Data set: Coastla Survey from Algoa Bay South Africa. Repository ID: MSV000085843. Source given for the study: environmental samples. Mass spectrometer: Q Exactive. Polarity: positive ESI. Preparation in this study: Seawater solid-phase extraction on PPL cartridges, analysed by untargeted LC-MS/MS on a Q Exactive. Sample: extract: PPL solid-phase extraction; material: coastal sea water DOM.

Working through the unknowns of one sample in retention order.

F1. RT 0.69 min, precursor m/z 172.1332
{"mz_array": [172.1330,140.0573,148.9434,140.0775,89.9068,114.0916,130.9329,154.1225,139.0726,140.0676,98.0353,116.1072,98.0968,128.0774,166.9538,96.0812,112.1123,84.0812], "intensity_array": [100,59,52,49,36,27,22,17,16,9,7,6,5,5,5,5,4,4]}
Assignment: Ion C9H18NO2+, likely [M+H]+ of C9H17NO2; structure open.

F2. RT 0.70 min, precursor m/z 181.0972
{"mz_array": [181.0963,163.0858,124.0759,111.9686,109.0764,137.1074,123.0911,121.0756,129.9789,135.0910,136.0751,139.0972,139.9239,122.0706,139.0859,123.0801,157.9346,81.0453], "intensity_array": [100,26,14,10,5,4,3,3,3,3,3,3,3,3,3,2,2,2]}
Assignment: The ion is C9H13N2O2+. This scan alone may not settle the call.
Peaks:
- 181.0963 precursor
- 163.0858 C9H11N2O+
- 139.0859 C7H11N2O+
- 137.1074 C8H13N2+
- 136.0751 C8H10NO+
- 135.0910 C8H11N2+
- 124.0759 C7H10NO+
- 123.0911 C7H11N2+
- 123.0801 C8H11O+
- 121.0756 C7H9N2+
- 109.0764 C6H9N2+
- 81.0453 C4H5N2+

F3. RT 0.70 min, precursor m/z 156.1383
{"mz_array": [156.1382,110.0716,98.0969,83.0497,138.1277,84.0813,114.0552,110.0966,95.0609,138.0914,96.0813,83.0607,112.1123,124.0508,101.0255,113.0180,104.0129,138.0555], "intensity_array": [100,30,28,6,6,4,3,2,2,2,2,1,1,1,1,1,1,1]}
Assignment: The ion is C9H18NO+. May be an in-source fragment.
Peaks:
- 156.1382 precursor
- 138.1277 C9H16N+
- 112.1123 C7H14N+
- 110.0966 C7H12N+
- 98.0969 C6H12N+
- 96.0813 C6H10N+
- 84.0813 C5H10N+
- 83.0497 C5H7O+
